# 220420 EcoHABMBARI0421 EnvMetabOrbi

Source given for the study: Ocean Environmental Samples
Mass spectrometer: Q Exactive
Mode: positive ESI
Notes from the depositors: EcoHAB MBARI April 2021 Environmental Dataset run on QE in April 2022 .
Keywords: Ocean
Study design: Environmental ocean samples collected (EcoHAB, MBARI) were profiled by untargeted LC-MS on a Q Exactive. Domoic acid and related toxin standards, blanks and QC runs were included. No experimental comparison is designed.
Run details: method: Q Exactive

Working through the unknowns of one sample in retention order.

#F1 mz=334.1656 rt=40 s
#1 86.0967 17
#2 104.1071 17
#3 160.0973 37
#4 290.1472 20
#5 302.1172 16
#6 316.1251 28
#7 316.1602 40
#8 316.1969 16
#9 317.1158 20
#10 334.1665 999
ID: Low-mass fragments fit 160.0973 C7H14NO3+, 104.1071 C5H14NO+, 86.0967 C5H12N+. Commonly read as 104.1071 (choline), 86.0967 (leucine or isoleucine immonium), though other structures fit.

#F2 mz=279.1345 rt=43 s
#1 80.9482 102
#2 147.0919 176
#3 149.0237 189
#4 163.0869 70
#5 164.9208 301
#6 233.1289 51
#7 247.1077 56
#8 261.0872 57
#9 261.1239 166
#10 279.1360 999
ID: Mass differences fit H2O to 261.1239, CH4O to 247.1077, CH2O2 to 233.1289, C5H8O4 to 147.0919. Low-mass fragments fit 147.0919 C9H11N2+.

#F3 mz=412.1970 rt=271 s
#1 313.1438 501 C19H21O4+ (CH9NO4 lost)
#2 331.1176 544 C18H19O6+ (C2H11NO2 lost)
#3 331.1546 598 C19H23O5+ (CH7NO3 lost)
#4 349.1284 556 C18H21O7+ (C2H9NO lost)
#5 359.1117 463
#6 359.1498 668 C20H23O6+ (2 H2O + NH3 lost)
#7 377.1227 999
#8 377.1609 918 C20H25O7+ (H2O + NH3 lost)
#9 395.1332 668
#10 395.1721 565
ID: Likely formula C20H26O8 ([M+NH4]+, ion C20H30NO8+).

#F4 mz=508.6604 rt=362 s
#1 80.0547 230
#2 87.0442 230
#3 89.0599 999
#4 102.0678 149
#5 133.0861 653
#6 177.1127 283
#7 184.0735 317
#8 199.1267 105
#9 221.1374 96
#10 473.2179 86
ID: Low-mass fragments fit 133.0861 C6H13O3+, 89.0599 C4H9O2+, 87.0442 C4H7O2+. Commonly read as 133.0861 (polyethylene glycol unit), 89.0599 (polyethylene glycol unit), though other structures fit.

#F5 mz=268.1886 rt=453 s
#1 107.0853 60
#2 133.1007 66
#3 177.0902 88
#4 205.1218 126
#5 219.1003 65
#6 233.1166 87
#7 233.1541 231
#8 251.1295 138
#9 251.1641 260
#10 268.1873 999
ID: Low-mass fragments fit 107.0853 C8H11+.

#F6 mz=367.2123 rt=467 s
#1 107.0858 218 C8H11+
#2 121.0650 999 C8H9O+
#3 135.0805 268 C9H11O+
#4 151.0757 201 C9H11O2+
#5 163.0756 430 C10H11O2+
#6 332.1565 195
#7 332.1886 199
#8 349.2011 174 C20H29O5+ (H2O lost)
#9 350.1675 263
#10 367.2088 317 C20H31O6+ (precursor)
ID: Tentative composition C20H31O6+.

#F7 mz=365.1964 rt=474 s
#1 119.0855 480 C9H11+
#2 231.1023 999 C14H15O3+ (C6H14O3 lost)
#3 287.1642 540 C18H23O3+ (C2H6O3 lost)
#4 301.1795 493 C19H25O3+ (CH2O2 + H2O lost)
#5 329.1740 527
#6 330.1757 519
#7 347.1857 930 C20H27O5+ (H2O lost)
#8 347.2579 592
#9 348.1883 665
#10 365.1976 848 C20H29O6+ (precursor)
ID: Likely formula C20H28O6 ([M+H]+, ion C20H29O6+).

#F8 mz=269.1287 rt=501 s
#1 81.0701 196 C6H9+ (C10H8N2O2 lost)
#2 95.0856 160 C7H11+ (C9H6N2O2 lost)
#3 107.0859 169 C8H11+ (C8H6N2O2 lost)
#4 109.1012 154 C8H13+ (C8H4N2O2 lost)
#5 125.0963 164 C8H13O+ (C8H4N2O lost)
#6 241.0985 276
#7 241.1360 188
#8 251.1647 132
#9 251.2003 180
#10 269.1300 999 C16H17N2O2+ (precursor)
ID: Likely formula C16H16N2O2 ([M+H]+, ion C16H17N2O2+). This scan alone may not settle the call.

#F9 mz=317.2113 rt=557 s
#1 81.0702 131 C6H9+
#2 93.0701 123 C7H9+
#3 107.0493 999 C7H7O+
#4 145.1017 119 C11H13+ (C9H16O3 lost)
#5 151.1120 206 C10H15O+ (C10H14O2 lost)
#6 211.1323 358 C12H19O3+ (C8H10 lost)
#7 257.1538 543 C17H21O2+ (C3H8O lost)
#8 299.1647 174
#9 299.2010 157 C20H27O2+ (H2O lost)
#10 317.2117 189 C20H29O3+ (precursor)
ID: Likely formula C20H28O3 ([M+H]+, ion C20H29O3+).
Ranked candidates for C20H28O3 [M+H]+: hydroxyretinoate, CC(C=CC1=C(C)C(O)CCC1(C)C)=CC=CC(C)=CC(=O)O: 28% | CCC=CC=COC=CC=CCC=CCC=CCCCC(=O)O: 7% | CCC=CCC=CC=CC=CC1OC(=O)CCCC=CCC1O: 7% | CCC=CCC1C(=O)C=CC1CC=CCC=CCCCC(=O)O: 5% | not listed: 53%

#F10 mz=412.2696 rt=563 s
#1 91.0542 175 C7H7+
#2 95.0856 176 C7H11+
#3 99.0442 455 C5H7O2+
#4 107.0858 217 C8H11+
#5 109.1012 191 C8H13+
#6 131.0704 314 C6H11O3+
#7 131.0853 179 C10H11+
#8 257.1537 197
#9 311.2948 999
#10 317.1759 300 C19H25O4+ (C3H13NO2 lost)
ID: Tentative composition C22H38NO6+.

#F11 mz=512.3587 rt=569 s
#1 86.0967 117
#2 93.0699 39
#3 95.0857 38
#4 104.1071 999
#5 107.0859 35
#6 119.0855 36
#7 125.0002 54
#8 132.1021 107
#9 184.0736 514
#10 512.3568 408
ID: Low-mass fragments fit 132.1021 C6H14NO2+, 104.1071 C5H14NO+, 86.0967 C5H12N+. Commonly read as 104.1071 (choline), though other structures fit.

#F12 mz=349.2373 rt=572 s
#1 81.0700 333 C6H9+
#2 91.0544 999 C7H7+
#3 92.0576 356
#4 93.0701 459 C7H9+
#5 95.0856 380 C7H11+
#6 105.0701 340 C8H9+
#7 107.0856 342 C8H11+
#8 119.0856 382 C9H11+
#9 131.0857 356 C10H11+
#10 151.1118 636 C10H15O+ (C11H18O3 lost)
ID: Likely formula C21H32O4 ([M+H]+, ion C21H33O4+).

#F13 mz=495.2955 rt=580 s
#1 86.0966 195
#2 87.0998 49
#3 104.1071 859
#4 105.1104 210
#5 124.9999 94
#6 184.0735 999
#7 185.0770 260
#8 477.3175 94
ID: Low-mass fragments fit 104.1071 C5H14NO+, 86.0966 C5H12N+. Commonly read as 104.1071 (choline), though other structures fit.

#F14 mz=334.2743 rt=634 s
#1 81.0701 693 C6H9+
#2 93.0700 575 C7H9+
#3 97.0650 999 C6H9O+
#4 104.9683 655
#5 107.0855 582 C8H11+
#6 109.1013 585 C8H13+
#7 121.1014 613 C9H13+
#8 122.9787 589
#9 131.0855 770 C10H11+
#10 187.1485 688 C14H19+ (C7H17NO2 lost)
ID: Likely formula C21H32O2 ([M+NH4]+, ion C21H36NO2+).

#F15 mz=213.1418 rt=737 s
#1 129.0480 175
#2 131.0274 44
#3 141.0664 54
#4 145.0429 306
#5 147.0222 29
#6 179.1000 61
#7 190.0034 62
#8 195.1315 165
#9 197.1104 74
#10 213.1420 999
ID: Mass differences fit H2O to 195.1315.
